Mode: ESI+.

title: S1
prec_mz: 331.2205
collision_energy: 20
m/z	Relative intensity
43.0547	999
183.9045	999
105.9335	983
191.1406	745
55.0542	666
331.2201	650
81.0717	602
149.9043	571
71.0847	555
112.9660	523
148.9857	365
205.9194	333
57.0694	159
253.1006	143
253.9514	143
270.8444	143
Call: Small ions: 71.0847 C5H11+, 57.0694 C4H9+, 55.0542 C4H7+. Observed at 1641 s.

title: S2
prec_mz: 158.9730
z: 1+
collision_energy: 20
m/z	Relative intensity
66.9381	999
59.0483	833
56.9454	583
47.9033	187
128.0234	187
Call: Likely inorganic or metal-containing ion. Observed at 1641 s.

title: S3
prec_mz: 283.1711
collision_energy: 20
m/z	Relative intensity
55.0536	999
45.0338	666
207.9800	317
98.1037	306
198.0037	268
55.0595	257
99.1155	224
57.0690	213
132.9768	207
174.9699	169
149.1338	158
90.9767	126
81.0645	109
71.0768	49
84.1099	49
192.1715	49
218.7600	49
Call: Small ions: 57.0690 C4H9+, 55.0536 C4H7+. Observed at 1639 s.

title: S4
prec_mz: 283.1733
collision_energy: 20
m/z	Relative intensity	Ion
57.0691	999	C4H9+
45.0336	792	C2H5O+
41.0379	414	C3H5+
59.0518	244
181.1567	218
198.0017	197
44.0105	181
119.0337	48	C4H7O4+ loss of C8H20O3
142.8203	48
233.2135	48
Call: Best ion formula, uncertain: C12H27O7+. This scan alone may not settle the call. Observed at 1640 s.
Possible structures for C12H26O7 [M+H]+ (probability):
- Hexaethylene glycol, OCCOCCOCCOCCOCCOCCO: 0.21
- other: 0.79

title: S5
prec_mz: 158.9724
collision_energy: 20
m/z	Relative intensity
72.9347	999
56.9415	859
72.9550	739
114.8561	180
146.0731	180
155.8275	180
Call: Likely inorganic or metal-containing ion. Observed at 1640 s.

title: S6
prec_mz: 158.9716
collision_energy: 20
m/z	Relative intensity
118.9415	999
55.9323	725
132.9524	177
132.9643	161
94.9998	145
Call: Likely inorganic or metal-containing ion. Observed at 1639 s.

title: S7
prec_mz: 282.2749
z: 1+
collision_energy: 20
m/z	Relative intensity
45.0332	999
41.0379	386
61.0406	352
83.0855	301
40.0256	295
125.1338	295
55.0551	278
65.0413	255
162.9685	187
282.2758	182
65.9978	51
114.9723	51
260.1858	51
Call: Small ions: 45.0332 C2H5O+, 41.0379 C3H5+. Observed at 1641 s.

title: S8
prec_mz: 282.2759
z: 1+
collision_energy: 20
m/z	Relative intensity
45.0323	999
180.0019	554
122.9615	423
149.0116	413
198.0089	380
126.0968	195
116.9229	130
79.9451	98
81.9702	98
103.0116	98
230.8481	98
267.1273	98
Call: Best ion formula, uncertain: C18H36NO+. This scan alone may not settle the call. Much of the strong signal is not assigned to this ion. Observed at 1641 s.

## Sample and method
Sample origin: Homo sapiens
Mass spectrometer: Bruker TIMS tof MS
Material: urine
Extract: FASP residue (concentrate)
This injection: chromatography: Reversed phase; Bruker Intensity Solo 1.8 C18-2 (2.1 × 100 mm 1.8 μm 90 Å)
Title: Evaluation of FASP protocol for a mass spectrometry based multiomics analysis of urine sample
